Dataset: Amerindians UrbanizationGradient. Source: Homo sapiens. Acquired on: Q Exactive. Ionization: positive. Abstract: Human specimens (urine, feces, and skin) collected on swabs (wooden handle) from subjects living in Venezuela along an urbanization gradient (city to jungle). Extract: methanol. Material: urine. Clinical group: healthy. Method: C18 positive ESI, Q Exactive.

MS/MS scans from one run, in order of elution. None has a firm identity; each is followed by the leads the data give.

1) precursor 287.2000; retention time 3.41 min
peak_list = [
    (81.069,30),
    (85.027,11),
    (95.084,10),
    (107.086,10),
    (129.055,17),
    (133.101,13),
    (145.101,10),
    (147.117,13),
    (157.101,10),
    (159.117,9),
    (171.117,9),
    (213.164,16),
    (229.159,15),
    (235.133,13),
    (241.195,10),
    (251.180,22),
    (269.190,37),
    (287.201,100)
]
Losses from the precursor: H2O to 269.190, 2 H2O to 251.180, CH2O2 to 241.195. Small ions: 171.117 C13H15+, 159.117 C12H15+, 157.101 C12H13+, 147.117 C11H15+, 145.101 C11H13+, 133.101 C10H13+, 107.086 C8H11+.

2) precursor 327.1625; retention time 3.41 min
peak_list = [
    (81.070,40,"C6H9+"),
    (85.029,100,"C4H5O2+"),
    (99.081,39,"C6H11O+"),
    (105.070,49,"C8H9+"),
    (117.070,67,"C9H9+"),
    (129.070,57,"C10H9+"),
    (131.086,54,"C10H11+"),
    (143.086,87,"C11H11+"),
    (145.101,99,"C11H13+"),
    (157.101,59,"C12H13+"),
    (159.117,100,"C12H15+"),
    (169.101,46,"C13H13+"),
    (183.102,49,"C10H15O3+"),
    (185.096,39),
    (185.133,89,"C14H17+"),
    (187.112,43,"C13H15O+"),
    (227.144,39,"C16H19O+"),
    (245.154,62,"C16H21O2+")
]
Ion formula probably C17H27O4S+. This ion alone may not settle the call.

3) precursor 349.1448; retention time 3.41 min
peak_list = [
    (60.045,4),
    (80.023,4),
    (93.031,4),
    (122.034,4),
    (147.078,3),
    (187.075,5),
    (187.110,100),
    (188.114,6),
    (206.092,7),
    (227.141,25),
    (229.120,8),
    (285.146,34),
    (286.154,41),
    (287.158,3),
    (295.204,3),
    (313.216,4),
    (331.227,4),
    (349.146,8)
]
Tentative formulas, best first: C17H26NaO4S+ (score 0.09, explains 80%).

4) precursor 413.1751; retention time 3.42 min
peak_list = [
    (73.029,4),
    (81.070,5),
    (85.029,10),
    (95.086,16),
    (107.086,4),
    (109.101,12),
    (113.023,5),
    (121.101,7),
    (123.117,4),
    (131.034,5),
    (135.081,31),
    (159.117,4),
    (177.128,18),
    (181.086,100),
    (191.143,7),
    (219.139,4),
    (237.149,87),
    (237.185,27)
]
Tentative formulas, best first: C27H25O4+ (score 0.62, explains 90%); C19H29N2O6S+ (score 0.15, explains 97%). If C27H25O4+: peaks explained: 181.086 C10H13O3+, 177.128 C12H17O+, 159.117 C12H15+, 135.081 C9H11O+, 131.034 C5H7O4+, 121.101 C9H13+, 113.023 C5H5O3+, 109.101 C8H13+, 95.086 C7H11+, 85.029 C4H5O2+, 81.070 C6H9+.

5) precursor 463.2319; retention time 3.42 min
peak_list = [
    (81.070,17,"C6H9+"),
    (85.029,19,"C4H5O2+"),
    (107.086,10,"C8H11+"),
    (119.086,12,"C9H11+"),
    (161.133,22,"C12H17+"),
    (185.133,12,"C14H17+"),
    (189.127,11,"C13H17O+"),
    (203.143,17,"C14H19O+"),
    (209.133,100,"C16H17+"),
    (210.136,31),
    (221.154,43,"C14H21O2+"),
    (251.180,11,"C19H23+"),
    (269.189,34,"C19H25O+"),
    (287.200,35,"C19H27O2+"),
    (333.221,21,"C24H29O+"),
    (334.224,10),
    (351.232,14,"C24H31O2+"),
    (463.228,15,"C25H35O8+ precursor")
]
Likely formula C25H34O8 ([M+H]+, ion C25H35O8+).
Possible structures for C25H34O8 [M+H]+ (probability): 6-dehydrotestosterone 17-glucosiduronic acid, CC12CCC(=O)C=C1C=CC1C2CCC2(C)C(OC3OC(C(=O)O)C(O)C(O)C3O)CCC12: 7% | CC12CCC3C(CC=C4C=C(OC5OC(C(=O)O)C(O)C(O)C5O)CCC43C)C1CCC2=O: 5% | none of these: 88%

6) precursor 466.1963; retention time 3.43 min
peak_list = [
    (76.040,10,"C2H6NO2+"),
    (85.029,9,"C4H5O2+"),
    (97.065,29,"C6H9O+"),
    (109.065,17,"C7H9O+"),
    (163.087,16,"C9H11N2O+"),
    (255.212,7),
    (285.123,17,"C16H17N2O3+"),
    (289.216,11),
    (297.123,8,"C17H17N2O3+"),
    (304.118,23,"C16H18NO5+"),
    (319.129,7,"C16H19N2O5+"),
    (319.242,7),
    (337.252,12),
    (339.194,9,"C20H25N3O2+•"),
    (403.194,8),
    (406.176,20,"C23H24N3O4+"),
    (412.285,13),
    (466.197,100,"C25H28N3O6+ precursor")
]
Ion formula probably C25H28N3O6+.
Possible structures for C25H27N3O6 [M+H]+ (probability): Uroerythrin, C=CC1=C(C)C(=O)N=C1C=c1[nH]c(=Cc2[nH]c(O)c(C)c2CCC(=O)O)c(CCC(=O)O)c1C: 27% | C=CC1=C(C)C(=Cc2[nH]c(C=C3NC(=O)C(C)=C3CCC(=O)O)c(CCC(=O)O)c2C)NC1=O: 18% | none of these: 55%

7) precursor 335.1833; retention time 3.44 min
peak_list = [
    (81.070,8,"C6H9+"),
    (85.029,27,"C4H5O2+"),
    (93.070,5,"C7H9+"),
    (95.086,6,"C7H11+"),
    (107.086,5,"C8H11+"),
    (109.101,6,"C8H13+"),
    (123.117,9,"C9H15+"),
    (133.101,5,"C10H13+"),
    (147.117,7,"C11H15+"),
    (151.076,6,"C9H11O2+"),
    (151.112,7,"C10H15O+"),
    (169.087,5,"C9H13O3+"),
    (177.055,5,"C10H9O3+"),
    (197.081,100,"C10H13O4+"),
    (209.081,5,"C11H13O4+"),
    (237.113,11,"C13H17O4+"),
    (271.085,5),
    (317.176,6,"C19H25O4+")
]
Likely formula C19H26O5 ([M+H]+, ion C19H27O5+).
Possible structures for C19H26O5 [M+H]+ (probability): COc1c(O)c(C)c(CC=C(C)CCC=C(C)C=O)c(O)c1OC (in silico): 15% | none of these: 85%

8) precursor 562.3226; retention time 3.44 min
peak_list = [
    (60.081,16,"C3H10N+"),
    (69.070,4,"C5H9+"),
    (81.070,4,"C6H9+"),
    (85.029,100,"C4H5O2+"),
    (95.086,4,"C7H11+"),
    (97.101,2),
    (107.086,2),
    (109.101,6,"C8H13+"),
    (123.117,5,"C9H15+"),
    (133.101,4,"C10H13+"),
    (141.018,3),
    (144.102,4,"C7H14NO2+"),
    (189.164,11,"C14H21+"),
    (207.175,6,"C14H23O+"),
    (309.206,4),
    (386.291,87,"C21H40NO5+"),
    (387.293,7),
    (562.323,28,"C27H48NO11+ precursor")
]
Likely formula C27H47NO11 ([M+H]+, ion C27H48NO11+).

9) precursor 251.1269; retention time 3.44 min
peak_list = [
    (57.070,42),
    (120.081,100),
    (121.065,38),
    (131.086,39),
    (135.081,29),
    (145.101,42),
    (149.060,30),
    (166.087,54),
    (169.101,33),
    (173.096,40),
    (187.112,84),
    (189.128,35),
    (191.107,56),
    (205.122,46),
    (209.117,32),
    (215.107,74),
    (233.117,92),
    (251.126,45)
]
Losses from the precursor: H2O to 233.117, CH2O2 to 205.122, C2H4O2 to 191.107, CH2O2 + H2O to 187.112. Small ions: 145.101 C11H13+, 135.081 C9H11O+, 131.086 C10H11+, 121.065 C8H9O+, 120.081 C8H10N+, 57.070 C4H9+.

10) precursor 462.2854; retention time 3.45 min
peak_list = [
    (76.040,7,"C2H6NO2+"),
    (85.029,7,"C4H5O2+"),
    (107.086,5,"C8H11+"),
    (119.086,9,"C9H11+"),
    (161.133,8,"C12H17+"),
    (185.133,5,"C14H17+"),
    (203.143,7,"C14H19O+"),
    (209.133,100,"C16H17+"),
    (210.136,6),
    (221.154,17,"C14H21O2+"),
    (227.144,8,"C16H19O+"),
    (269.190,7,"C19H25O+"),
    (287.200,5,"C19H27O2+"),
    (315.211,8,"C24H27+"),
    (333.221,26,"C24H29O+"),
    (351.233,20,"C24H31O2+"),
    (408.254,5,"C26H34NO3+"),
    (426.264,14,"C26H36NO4+")
]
Likely formula C26H39NO6 ([M+H]+, ion C26H40NO6+). Likely class: Steroids and steroid derivatives.
Possible structures for C26H39NO6 [M+H]+ (probability): CC(CCC(=O)NCC(=O)O)C1CCC2C3C(O)CC4=CC(=O)CCC4(C)C3CC(O)C12C (in silico): 10% | none of these: 90%

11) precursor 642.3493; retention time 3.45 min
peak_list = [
    (76.040,47,"C2H6NO2+"),
    (141.018,11,"C6H5O4+"),
    (145.101,8,"C11H13+"),
    (158.081,13,"C7H12NO3+"),
    (159.117,11,"C12H15+"),
    (199.148,8,"C15H19+"),
    (209.133,8,"C16H17+"),
    (211.148,8,"C16H19+"),
    (213.164,14,"C16H21+"),
    (319.242,28,"C24H31+"),
    (337.253,62,"C24H33O+"),
    (355.264,21,"C24H35O2+"),
    (400.285,28,"C25H38NO3+"),
    (412.285,85,"C26H38NO3+"),
    (413.289,9),
    (430.296,100,"C26H40NO4+"),
    (431.299,10),
    (448.306,16,"C26H42NO5+")
]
Tentatively CC(CCC(=O)NCC(=O)O)C1CCC2C3C(O)CC4CC(OC5OC(C(=O)O)C(O)C(O)C5O)CCC4(C)C3CC(O)C12C or a related isomer (C32H51NO12, [M+H]+). Likely class: Steroids and steroid derivatives.
Possible structures for C32H51NO12 [M+H]+ (probability): CC(CCC(=O)NCC(=O)O)C1CCC2C3C(O)CC4CC(OC5OC(C(=O)O)C(O)C(O)C5O)CCC4(C)C3CC(O)C12C: 9% | CC(CCC(=O)NCC(=O)O)C1CCC2C3CCC4CC(OC5OC(C(=O)O)C(O)C(O)C5O)CC(O)C4(C)C3CC(O)C12C: 4% | CC(CCC(=O)NCC(=O)O)C1CCC2C3C(O)CC4CC(O)CCC4(C)C3CC(OC3OC(C(=O)O)C(O)C(O)C3O)C12C (in silico): 3% | none of these: 84%

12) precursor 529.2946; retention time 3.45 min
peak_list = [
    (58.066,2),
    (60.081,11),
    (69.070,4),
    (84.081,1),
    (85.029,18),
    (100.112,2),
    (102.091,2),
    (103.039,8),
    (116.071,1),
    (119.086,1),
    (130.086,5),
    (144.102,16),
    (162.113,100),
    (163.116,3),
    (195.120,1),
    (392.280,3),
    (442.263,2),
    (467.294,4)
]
Tentative formulas, best first: C26H45N2O7S+ (score 0.45, explains 96%). Small ions: 162.113 C7H16NO3+, 144.102 C7H14NO2+, 103.039 C4H7O3+, 85.029 C4H5O2+, 60.081 C3H10N+.

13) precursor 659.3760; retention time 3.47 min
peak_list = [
    (76.040,29,"C2H6NO2+"),
    (121.101,5,"C9H13+"),
    (141.018,10,"C6H5O4+"),
    (145.101,5,"C11H13+"),
    (158.081,8,"C7H12NO3+"),
    (159.117,7,"C12H15+"),
    (199.148,5,"C15H19+"),
    (213.164,9,"C16H21+"),
    (319.242,20,"C24H31+"),
    (337.253,44,"C24H33O+"),
    (355.264,14,"C24H35O2+"),
    (400.285,22,"C25H38NO3+"),
    (412.285,61),
    (413.289,6),
    (430.296,100,"C26H40NO4+"),
    (431.299,11),
    (448.306,31,"C26H42NO5+"),
    (466.317,18,"C26H44NO6+")
]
Tentatively CC(CCC(=O)NCC(=O)O)C1CCC2C3C(O)CC4CC(OC5OC(C(=O)O)C(O)C(O)C5O)CCC4(C)C3CC(O)C12C or a related isomer (C32H51NO12, [M+NH4]+). Likely class: Steroids and steroid derivatives.
Possible structures for C32H51NO12 [M+NH4]+ (probability): CC(CCC(=O)NCC(=O)O)C1CCC2C3CCC4CC(OC5OC(C(=O)O)C(O)C(O)C5O)CC(O)C4(C)C3CC(O)C12C: 5% | CC(CCC(=O)NCC(=O)O)C1CCC2C3C(O)CC4CC(OC5OC(C(=O)O)C(O)C(O)C5O)CCC4(C)C3CC(O)C12C: 4% | CC(CCC(=O)NCC(=O)O)C1CCC2C3C(OC4OC(C(=O)O)C(O)C(O)C4O)C(O)C4CC(O)CCC4(C)C3CCC12C (in silico): 3% | none of these: 88%

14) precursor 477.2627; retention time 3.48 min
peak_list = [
    (60.081,14,"C3H10N+"),
    (69.070,7,"C5H9+"),
    (81.070,6,"C6H9+"),
    (83.086,5,"C6H11+"),
    (85.029,100,"C4H5O2+"),
    (95.086,7,"C7H11+"),
    (107.085,5,"C8H11+"),
    (130.050,8,"C5H8NO3+"),
    (130.086,5,"C6H12NO2+"),
    (144.102,9,"C7H14NO2+"),
    (153.128,22,"C10H17O+"),
    (171.138,7,"C10H19O2+"),
    (232.137,10,"C11H22NO2S+"),
    (247.133,5,"C15H19O3+"),
    (249.185,8,"C16H25O2+"),
    (255.159,37,"C14H23O4+"),
    (265.143,6,"C15H21O4+"),
    (477.263,79,"C22H41N2O7S+ precursor")
]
Likely formula C22H40N2O7S ([M+H]+, ion C22H41N2O7S+).
Possible structures for C22H40N2O7S [M+H]+ (probability): CCCCCCCC(CC(=O)OC(CC(=O)[O-])C[N+](C)(C)C)SCC(NC(C)=O)C(=O)O (in silico): 13% | none of these: 87%

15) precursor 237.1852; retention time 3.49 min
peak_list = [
    (67.055,13,"C5H7+"),
    (81.070,29,"C6H9+"),
    (93.070,12,"C7H9+"),
    (95.086,85,"C7H11+"),
    (107.086,18,"C8H11+"),
    (109.101,67,"C8H13+"),
    (121.101,36,"C9H13+"),
    (123.117,23,"C9H15+"),
    (135.081,44,"C9H11O+"),
    (137.133,12,"C10H17+"),
    (150.008,15),
    (163.076,20),
    (177.091,13),
    (177.128,16,"C12H17O+"),
    (177.164,16,"C13H21+"),
    (181.086,12),
    (195.102,100),
    (237.185,46,"C15H25O2+ precursor")
]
Ion formula C15H25O2+; adduct and structure open.
Possible structures (probability): farnesoic acid, CC(C)=CCCC(C)=CCCC(C)=CC(=O)O as [M+H]+: 7% | CC(=CC(=O)O)CCC1C(C)(C)CCCC1(C)O as [M+H-H2O]+: 3% | none of these: 90%
